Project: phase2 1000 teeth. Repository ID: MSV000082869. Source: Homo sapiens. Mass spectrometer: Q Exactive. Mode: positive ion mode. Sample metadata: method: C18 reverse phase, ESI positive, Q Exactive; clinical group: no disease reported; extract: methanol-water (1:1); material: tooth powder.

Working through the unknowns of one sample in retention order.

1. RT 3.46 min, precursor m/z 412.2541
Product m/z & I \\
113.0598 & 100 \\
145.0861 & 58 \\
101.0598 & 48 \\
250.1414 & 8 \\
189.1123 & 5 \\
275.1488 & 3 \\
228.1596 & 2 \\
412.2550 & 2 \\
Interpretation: Formula candidates: C18H38NO9+, score 0.88. If right, neutral C18H34O9, [M+NH4]+. Under C18H38NO9+: fragments: 189.1123 C9H17O4+, 145.0861 C7H13O3+, 113.0598 C6H9O2+, 101.0598 C5H9O2+.

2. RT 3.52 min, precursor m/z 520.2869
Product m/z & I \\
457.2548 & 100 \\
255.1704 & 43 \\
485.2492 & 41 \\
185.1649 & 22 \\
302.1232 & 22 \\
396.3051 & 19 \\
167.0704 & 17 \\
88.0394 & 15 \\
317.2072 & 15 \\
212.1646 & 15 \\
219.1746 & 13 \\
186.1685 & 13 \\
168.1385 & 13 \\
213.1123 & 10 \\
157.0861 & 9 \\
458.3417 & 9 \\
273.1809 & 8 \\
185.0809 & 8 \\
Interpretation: Neutral losses: H2O + NH3 to 485.2492, C8H13NO5 to 317.2072. By mass alone: 168.1385 C10H18NO+, 157.0861 C8H13O3+, 88.0394 C3H6NO2+. Formula candidates: C23H42N3O10+, score 0.20.

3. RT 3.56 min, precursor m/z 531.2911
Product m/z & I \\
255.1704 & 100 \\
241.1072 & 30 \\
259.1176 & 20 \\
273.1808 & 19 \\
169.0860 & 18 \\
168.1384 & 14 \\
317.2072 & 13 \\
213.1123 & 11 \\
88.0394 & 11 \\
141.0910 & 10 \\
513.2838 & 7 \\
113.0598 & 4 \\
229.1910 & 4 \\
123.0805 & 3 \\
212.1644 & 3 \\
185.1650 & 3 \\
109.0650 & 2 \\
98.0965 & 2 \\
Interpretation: Ion formula probably C25H43N2O10+.
Peak assignments: 317.2072 = C15H29N2O5+ | 273.1808 = C13H25N2O4+ | 259.1176 = C12H19O6+ | 255.1704 = C13H23N2O3+ | 241.1072 = C12H17O5+ | 213.1123 = C11H17O4+ | 169.0860 = C9H13O3+ | 168.1384 = C10H18NO+ | 141.0910 = C8H13O2+ | 113.0598 = C6H9O2+ | 88.0394 = C3H6NO2+

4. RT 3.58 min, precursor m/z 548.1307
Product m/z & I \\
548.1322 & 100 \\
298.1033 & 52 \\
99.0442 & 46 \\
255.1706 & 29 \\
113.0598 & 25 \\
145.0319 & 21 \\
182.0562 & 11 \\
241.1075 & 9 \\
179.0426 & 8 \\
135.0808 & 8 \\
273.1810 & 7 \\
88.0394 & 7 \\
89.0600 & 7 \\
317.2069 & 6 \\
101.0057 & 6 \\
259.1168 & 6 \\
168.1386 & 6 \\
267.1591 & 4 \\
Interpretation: By mass alone: 168.1386 C10H18NO+, 135.0808 C9H11O+, 113.0598 C6H9O2+, 99.0442 C5H7O2+, 89.0600 C4H9O2+, 88.0394 C3H6NO2+.

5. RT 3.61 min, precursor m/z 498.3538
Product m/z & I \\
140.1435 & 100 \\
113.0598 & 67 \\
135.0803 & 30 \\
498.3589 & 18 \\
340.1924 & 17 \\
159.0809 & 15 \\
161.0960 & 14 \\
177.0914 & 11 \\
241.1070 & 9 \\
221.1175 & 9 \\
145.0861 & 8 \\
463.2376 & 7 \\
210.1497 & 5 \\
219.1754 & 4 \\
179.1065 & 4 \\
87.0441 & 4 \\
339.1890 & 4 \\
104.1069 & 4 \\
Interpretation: By mass alone: 145.0861 C7H13O3+, 140.1435 C9H18N+, 113.0598 C6H9O2+. Formula candidates: C26H48N3O6+, score 0.21.

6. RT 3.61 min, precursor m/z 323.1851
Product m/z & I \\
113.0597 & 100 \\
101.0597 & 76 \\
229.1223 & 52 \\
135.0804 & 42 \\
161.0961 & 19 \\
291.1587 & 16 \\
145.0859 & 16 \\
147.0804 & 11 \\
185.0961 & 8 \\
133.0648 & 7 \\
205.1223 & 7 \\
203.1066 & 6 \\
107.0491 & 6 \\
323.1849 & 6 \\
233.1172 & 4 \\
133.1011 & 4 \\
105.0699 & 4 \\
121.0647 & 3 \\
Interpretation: Ion formula probably C18H27O5+.
Peak assignments: 323.1849 = precursor | 291.1587 = C17H23O4+ | 233.1172 = C14H17O3+ | 229.1223 = C15H17O2+ | 205.1223 = C13H17O2+ | 203.1066 = C13H15O2+ | 161.0961 = C11H13O+ | 147.0804 = C10H11O+ | 145.0859 = C7H13O3+ | 135.0804 = C9H11O+ | 133.1011 = C10H13+ | 133.0648 = C9H9O+ | 113.0597 = C6H9O2+ | 107.0491 = C7H7O+ | 101.0597 = C5H9O2+

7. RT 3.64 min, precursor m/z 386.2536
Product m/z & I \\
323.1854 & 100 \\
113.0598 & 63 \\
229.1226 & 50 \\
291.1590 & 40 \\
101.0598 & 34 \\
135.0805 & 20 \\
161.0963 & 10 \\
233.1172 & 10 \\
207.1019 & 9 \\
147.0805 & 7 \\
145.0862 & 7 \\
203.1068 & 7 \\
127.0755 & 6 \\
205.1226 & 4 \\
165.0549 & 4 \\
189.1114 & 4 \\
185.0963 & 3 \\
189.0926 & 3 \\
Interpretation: Ion formula probably C20H36NO6+.
Peak assignments: 323.1854 = C18H27O5+ | 291.1590 = C17H23O4+ | 207.1019 = C12H15O3+ | 205.1226 = C13H17O2+ | 203.1068 = C13H15O2+ | 165.0549 = C9H9O3+ | 161.0963 = C11H13O+ | 147.0805 = C10H11O+ | 145.0862 = C7H13O3+ | 135.0805 = C9H11O+ | 127.0755 = C7H11O2+ | 113.0598 = C6H9O2+ | 101.0598 = C5H9O2+

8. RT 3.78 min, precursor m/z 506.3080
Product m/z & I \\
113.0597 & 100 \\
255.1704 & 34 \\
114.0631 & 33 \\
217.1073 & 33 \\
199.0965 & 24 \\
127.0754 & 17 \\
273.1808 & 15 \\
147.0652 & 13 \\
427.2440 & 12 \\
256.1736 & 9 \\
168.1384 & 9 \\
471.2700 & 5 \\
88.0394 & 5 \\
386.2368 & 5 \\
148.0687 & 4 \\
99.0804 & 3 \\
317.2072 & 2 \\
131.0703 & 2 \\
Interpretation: Ion formula probably C23H44N3O9+. Another ion of the same compound would help confirm this.
Peak assignments: 471.2700 = C23H39N2O8+ | 427.2440 = C21H35N2O7+ | 386.2368 = C16H36NO9+ | 273.1808 = C13H25N2O4+ | 255.1704 = C13H23N2O3+ | 217.1073 = C10H17O5+ | 199.0965 = C10H15O4+ | 168.1384 = C10H18NO+ | 147.0652 = C6H11O4+ | 127.0754 = C7H11O2+ | 113.0597 = C6H9O2+ | 88.0394 = C3H6NO2+
